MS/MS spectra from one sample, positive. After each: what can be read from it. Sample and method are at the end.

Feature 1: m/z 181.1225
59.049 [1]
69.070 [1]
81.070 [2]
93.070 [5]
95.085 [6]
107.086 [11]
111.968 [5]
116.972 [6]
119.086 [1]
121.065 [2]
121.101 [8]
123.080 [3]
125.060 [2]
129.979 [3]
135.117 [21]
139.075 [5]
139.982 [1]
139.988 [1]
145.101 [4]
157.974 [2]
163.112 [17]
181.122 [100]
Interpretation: [M+H]+ of C11H16O2; best candidate, uncertain: Dihydroactinidiolide, CC1(C)CCCC2(C)OC(=O)C=C12. Confidence 0.68. Retention 230 s.
Fragment ions: 181.122 = precursor; 163.112 = C11H15O+ (H2O lost); 145.101 = C11H13+ (2 H2O lost); 139.075 = C8H11O2+ (C3H6 lost); 135.117 = C10H15+ (CH2O2 lost); 125.060 = C7H9O2+ (C4H8 lost); 123.080 = C8H11O+ (C3H6O lost); 121.101 = C9H13+ (C2H4O2 lost); 121.065 = C8H9O+ (C3H8O lost); 119.086 = C9H11+ (C2H6O2 lost); 107.086 = C8H11+ (C3H6O2 lost); 95.085 = C7H11+ (C4H6O2 lost); 93.070 = C7H9+ (C4H8O2 lost); 81.070 = C6H9+ (C5H8O2 lost); 69.070 = C5H9+ (C6H8O2 lost)
Candidates for C11H16O2 [M+H]+, with the chance of each: Dihydroactinidiolide, CC1(C)CCCC2(C)OC(=O)C=C12: 0.68; something else: 0.32

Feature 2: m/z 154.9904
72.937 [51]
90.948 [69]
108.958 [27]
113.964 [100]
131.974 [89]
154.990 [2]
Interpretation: Reads as inorganic or metal-containing ion. Confidence 0.80. Retention 241 s.

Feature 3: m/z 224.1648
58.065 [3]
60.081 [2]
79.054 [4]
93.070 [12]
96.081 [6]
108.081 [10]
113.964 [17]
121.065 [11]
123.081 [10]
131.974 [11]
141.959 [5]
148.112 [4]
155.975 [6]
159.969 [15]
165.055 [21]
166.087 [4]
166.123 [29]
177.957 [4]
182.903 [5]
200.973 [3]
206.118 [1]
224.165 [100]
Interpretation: Tentative composition C13H22NO2+. This spectrum alone may not be enough to confirm it. Confidence 0.81. Retention 264 s.
Fragment ions: 224.165 = precursor; 166.123 = C10H16NO+ (C3H6O lost); 166.087 = C9H12NO2+ (C4H10 lost); 148.112 = C10H14N+ (C3H8O2 lost); 123.081 = C8H11O+ (C5H11NO lost); 121.065 = C8H9O+ (C5H13NO lost); 108.081 = C7H10N+ (C6H12O2 lost); 96.081 = C6H10N+ (C7H12O2 lost); 93.070 = C7H9+ (C6H13NO2 lost); 79.054 = C6H7+ (C7H15NO2 lost); 60.081 = C3H10N+ (C10H12O2 lost); 58.065 = C3H8N+ (C10H14O2 lost)

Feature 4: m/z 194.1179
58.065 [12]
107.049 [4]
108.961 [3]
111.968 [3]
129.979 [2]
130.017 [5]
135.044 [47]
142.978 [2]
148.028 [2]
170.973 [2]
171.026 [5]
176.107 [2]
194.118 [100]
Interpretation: C11H16NO2+; most likely C11H15NO2 as [M+H]+. No structure assigned. A better scan would help confirm this. Confidence 0.70. Retention 268 s.
Fragment ions: 194.118 = precursor; 176.107 = C11H14NO+ (H2O lost); 135.044 = C8H7O2+ (C3H9N lost); 107.049 = C7H7O+ (C4H9NO lost); 58.065 = C3H8N+ (C8H8O2 lost)

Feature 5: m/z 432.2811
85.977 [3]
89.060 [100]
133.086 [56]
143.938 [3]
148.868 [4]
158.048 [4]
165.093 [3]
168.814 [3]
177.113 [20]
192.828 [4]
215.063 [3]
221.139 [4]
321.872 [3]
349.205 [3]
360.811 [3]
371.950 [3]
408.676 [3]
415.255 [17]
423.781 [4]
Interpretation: Likely Nonaethylene glycol, OCCOCCOCCOCCOCCOCCOCCOCCOCCO (C18H38O10, [M+NH4]+). Likely class: Organooxygen compounds. Confidence 0.86. Retention 345 s.
Fragment ions: 415.255 = C18H39O10+ (NH3 lost); 177.113 = C8H17O4+ (*CCOCCOCCOCCO); 133.086 = C6H13O3+ (*CCOCCOCCO); 89.060 = C4H9O2+ (*CCOCCO)
Candidates for C18H38O10 [M+NH4]+, with the chance of each: Nonaethylene glycol, OCCOCCOCCOCCOCCOCCOCCOCCOCCO: 0.86; something else: 0.14

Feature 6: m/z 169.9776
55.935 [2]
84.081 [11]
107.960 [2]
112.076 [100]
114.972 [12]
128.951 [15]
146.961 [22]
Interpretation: Reads as inorganic or metal-containing ion. A better scan would help confirm this. Confidence 0.78. Retention 358 s.

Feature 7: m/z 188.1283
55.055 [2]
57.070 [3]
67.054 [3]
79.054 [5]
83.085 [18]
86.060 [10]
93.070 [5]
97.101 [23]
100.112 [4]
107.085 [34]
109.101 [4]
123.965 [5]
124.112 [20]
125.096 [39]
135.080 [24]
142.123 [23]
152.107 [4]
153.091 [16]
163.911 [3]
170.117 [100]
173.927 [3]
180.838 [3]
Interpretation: [M+H]+ of C9H17NO3; best candidate, uncertain: 9-amino-9-oxononanoic acid, NC(=O)CCCCCCCC(=O)O. Likely class: Fatty Acyls. Confidence 0.52. Retention 381 s.
Fragment ions: 170.117 = C9H16NO2+ (H2O lost); 153.091 = C9H13O2+ (H2O + NH3 lost); 142.123 = C8H16NO+ (CH2O2 lost); 135.080 = C9H11O+ (2 H2O + NH3 lost); 125.096 = C8H13O+ (CH5NO2 lost); 124.112 = C8H14N+ (CH2O2 + H2O lost); 107.085 = C8H11+ (CH7NO3 lost); 97.101 = C7H13+ (C2H5NO3 lost); 93.070 = C7H9+ (C2H9NO3 lost); 86.060 = C4H8NO+ (C5H10O2 lost); 83.085 = C6H11+ (C3H7NO3 lost); 79.054 = C6H7+ (C3H11NO3 lost)
Candidates for C9H17NO3 [M+H]+, with the chance of each: 9-amino-9-oxononanoic acid, NC(=O)CCCCCCCC(=O)O: 0.52; 8-amino-7-oxononanoic acid, CC(N)C(=O)CCCCCC(=O)O: 0.07; 8-amino-2-methyl-8-oxooctanoic acid, CC(CCCCCC(N)=O)C(=O)O: 0.05; something else: 0.36

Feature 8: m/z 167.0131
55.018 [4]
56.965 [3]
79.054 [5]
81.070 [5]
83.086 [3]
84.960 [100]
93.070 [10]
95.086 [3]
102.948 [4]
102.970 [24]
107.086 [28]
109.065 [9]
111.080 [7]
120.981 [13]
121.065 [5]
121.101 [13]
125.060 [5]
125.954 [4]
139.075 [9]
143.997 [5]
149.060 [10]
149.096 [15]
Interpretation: Reads as inorganic or metal-containing ion. A better scan would help confirm this. Confidence 0.78. Retention 434 s.

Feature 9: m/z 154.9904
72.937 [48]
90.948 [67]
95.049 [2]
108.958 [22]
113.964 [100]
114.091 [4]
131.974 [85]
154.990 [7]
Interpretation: Reads as inorganic or metal-containing ion. Confidence 0.80. Retention 492 s.

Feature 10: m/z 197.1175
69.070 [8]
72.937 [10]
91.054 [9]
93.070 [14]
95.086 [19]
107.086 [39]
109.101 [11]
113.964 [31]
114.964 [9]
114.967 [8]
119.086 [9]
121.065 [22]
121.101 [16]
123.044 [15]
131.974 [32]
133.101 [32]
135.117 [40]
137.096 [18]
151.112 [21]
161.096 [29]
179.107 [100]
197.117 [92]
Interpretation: Likely Loliolide, CC1(C)CC(O)CC2(C)OC(=O)C=C12 (C11H16O3, [M+H]+). Confidence 0.81. Retention 507 s.
Fragment ions: 197.117 = precursor; 179.107 = C11H15O2+ (H2O lost); 161.096 = C11H13O+ (2 H2O lost); 151.112 = C10H15O+ (CH2O2 lost); 137.096 = C9H13O+ (C2H4O2 lost); 135.117 = C10H15+ (CH2O3 lost); 133.101 = C10H13+ (CH2O2 + H2O lost); 123.044 = C7H7O2+ (C4H10O lost); 121.101 = C9H13+ (C2H4O3 lost); 121.065 = C8H9O+ (C3H8O2 lost); 119.086 = C9H11+ (C2H6O3 lost); 109.101 = C8H13+ (C3H4O3 lost); 107.086 = C8H11+ (C3H6O3 lost); 95.086 = C7H11+ (C4H6O3 lost); 93.070 = C7H9+ (C4H8O3 lost); 91.054 = C7H7+ (C4H10O3 lost); 69.070 = C5H9+ (C6H8O3 lost)
Candidates for C11H16O3 [M+H]+, with the chance of each: Loliolide, CC1(C)CC(O)CC2(C)OC(=O)C=C12: 0.81; something else: 0.19

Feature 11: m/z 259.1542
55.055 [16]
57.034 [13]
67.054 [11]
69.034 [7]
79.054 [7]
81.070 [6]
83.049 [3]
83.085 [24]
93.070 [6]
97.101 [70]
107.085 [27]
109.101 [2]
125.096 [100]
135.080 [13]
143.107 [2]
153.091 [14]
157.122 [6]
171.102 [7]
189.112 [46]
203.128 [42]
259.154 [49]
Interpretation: C13H23O5+; most likely C13H22O5 as [M+H]+. No structure assigned. Confidence 0.87. Retention 516 s.
Fragment ions: 259.154 = precursor; 203.128 = C10H19O4+ (C3H4O lost); 189.112 = C9H17O4+ (C4H6O lost); 171.102 = C9H15O3+ (C4H8O2 lost); 157.122 = C9H17O2+ (C4H6O3 lost); 153.091 = C9H13O2+ (C4H10O3 lost); 135.080 = C9H11O+ (C4H12O4 lost); 125.096 = C8H13O+ (C5H10O4 lost); 107.085 = C8H11+ (C5H12O5 lost); 97.101 = C7H13+ (C6H10O5 lost); 93.070 = C7H9+ (C6H14O5 lost); 83.085 = C6H11+ (C7H12O5 lost); 81.070 = C6H9+ (C7H14O5 lost); 79.054 = C6H7+ (C7H16O5 lost); 69.034 = C4H5O+ (C9H18O4 lost); 67.054 = C5H7+ (C8H16O5 lost); 57.034 = C3H5O+; 55.055 = C4H7+
Candidates for C13H22O5 [M+H]+, with the chance of each: COC(=O)CCCCCCCC(=O)OCC1CO1 (in silico): 0.05; 9-[(3-methyloxiran-2-yl)methoxy]-9-oxononanoic acid, CC1OC1COC(=O)CCCCCCCC(=O)O: 0.04; 10-(oxiran-2-ylmethoxy)-10-oxodecanoic acid, O=C(O)CCCCCCCCC(=O)OCC1CO1: 0.03; something else: 0.88

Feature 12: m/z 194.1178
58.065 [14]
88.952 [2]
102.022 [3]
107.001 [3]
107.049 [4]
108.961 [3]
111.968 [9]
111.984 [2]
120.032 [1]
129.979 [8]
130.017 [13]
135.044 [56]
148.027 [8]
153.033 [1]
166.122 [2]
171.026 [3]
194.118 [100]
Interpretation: Tentative composition C11H16NO2+. This spectrum alone may not be enough to confirm it. Confidence 0.84. Retention 522 s.
Fragment ions: 194.118 = precursor; 135.044 = C8H7O2+ (C3H9N lost); 107.049 = C7H7O+ (C4H9NO lost); 58.065 = C3H8N+ (C8H8O2 lost)

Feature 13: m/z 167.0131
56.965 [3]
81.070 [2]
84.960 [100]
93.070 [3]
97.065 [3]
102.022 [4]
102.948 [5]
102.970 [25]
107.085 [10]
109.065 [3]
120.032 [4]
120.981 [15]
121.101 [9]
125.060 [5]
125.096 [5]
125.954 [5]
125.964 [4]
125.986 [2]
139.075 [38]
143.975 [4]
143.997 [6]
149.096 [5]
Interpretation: Reads as inorganic or metal-containing ion. A better scan would help confirm this. Confidence 0.78. Retention 526 s.

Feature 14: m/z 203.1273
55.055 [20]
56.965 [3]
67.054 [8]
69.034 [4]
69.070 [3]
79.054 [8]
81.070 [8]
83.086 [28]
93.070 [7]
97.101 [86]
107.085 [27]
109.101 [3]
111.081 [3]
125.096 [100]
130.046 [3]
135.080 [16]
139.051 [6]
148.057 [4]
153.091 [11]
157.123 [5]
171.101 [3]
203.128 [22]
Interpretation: [M+H]+ of C10H18O4; a weak lead is COC(=O)CCCCCCCC(=O)O or something close to it. Confidence 0.52. Retention 573 s.
Fragment ions: 203.128 = precursor; 157.123 = C9H17O2+ (CH2O2 lost); 153.091 = C9H13O2+ (CH6O2 lost); 135.080 = C9H11O+ (CH8O3 lost); 125.096 = C8H13O+ (C2H6O3 lost); 107.085 = C8H11+ (C2H8O4 lost); 97.101 = C7H13+ (C3H6O4 lost); 93.070 = C7H9+ (C3H10O4 lost); 83.086 = C6H11+ (C4H8O4 lost); 81.070 = C6H9+ (C4H10O4 lost); 79.054 = C6H7+ (C4H12O4 lost); 67.054 = C5H7+ (C5H12O4 lost); 55.055 = C4H7+ (C6H12O4 lost)
Candidates for C10H18O4 [M+H]+, with the chance of each: COC(=O)CCCCCCCC(=O)O: 0.39; Sebacic acid, O=C(O)CCCCCCCCC(=O)O: 0.09; something else: 0.52

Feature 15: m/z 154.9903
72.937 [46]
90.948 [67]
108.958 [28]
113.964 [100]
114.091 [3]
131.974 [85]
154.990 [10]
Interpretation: Reads as inorganic or metal-containing ion. Confidence 0.80. Retention 585 s.

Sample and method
Listed for the study as a whole: Synechococcus, environmental samples
Acquired on: Q Exactive
Preparation in this study: Positive mode LC-MS/MS on a Q Exactive; marine dissolved organic matter and algal extracts.
Sample metadata: method: positive mode MS/MS, Q Exactive
Title: DOM Interlab-LCMS 2021 - lab22
Tags: interlab study, DOM
